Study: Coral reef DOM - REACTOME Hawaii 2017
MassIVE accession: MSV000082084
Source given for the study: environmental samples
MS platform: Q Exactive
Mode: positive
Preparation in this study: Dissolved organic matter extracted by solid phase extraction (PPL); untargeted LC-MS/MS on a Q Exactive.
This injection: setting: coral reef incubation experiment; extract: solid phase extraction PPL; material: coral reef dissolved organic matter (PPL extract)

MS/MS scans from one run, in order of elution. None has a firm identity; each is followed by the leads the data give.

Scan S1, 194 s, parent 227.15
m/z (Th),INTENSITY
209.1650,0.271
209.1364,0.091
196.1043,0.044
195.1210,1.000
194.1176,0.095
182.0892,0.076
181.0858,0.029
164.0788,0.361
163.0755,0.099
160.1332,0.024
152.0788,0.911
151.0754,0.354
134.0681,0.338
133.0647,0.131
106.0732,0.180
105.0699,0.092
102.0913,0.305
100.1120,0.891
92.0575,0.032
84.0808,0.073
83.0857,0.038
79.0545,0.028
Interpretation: Fragments with one fitting formula: 105.0699 C8H9+, 102.0913 C5H12NO+, 100.1120 C6H14N+, 84.0808 C5H10N+.

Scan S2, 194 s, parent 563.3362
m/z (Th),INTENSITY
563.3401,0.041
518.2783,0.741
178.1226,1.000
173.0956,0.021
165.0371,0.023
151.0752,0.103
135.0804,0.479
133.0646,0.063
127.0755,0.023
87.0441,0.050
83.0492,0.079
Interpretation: Fragments with one fitting formula: 135.0804 C9H11O+, 83.0492 C5H7O+.

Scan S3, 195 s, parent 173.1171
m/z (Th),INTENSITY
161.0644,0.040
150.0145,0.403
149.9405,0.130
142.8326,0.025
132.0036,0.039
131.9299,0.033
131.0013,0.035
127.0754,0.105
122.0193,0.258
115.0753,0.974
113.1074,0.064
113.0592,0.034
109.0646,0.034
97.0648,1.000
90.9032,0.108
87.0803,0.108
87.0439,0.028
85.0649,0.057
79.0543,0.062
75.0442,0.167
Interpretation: Fragments with one fitting formula: 127.0754 C7H11O2+, 115.0753 C6H11O2+, 113.1074 C6H13N2+, 97.0648 C6H9O+, 87.0803 C5H11O+, 85.0649 C5H9O+, 75.0442 C3H7O2+.
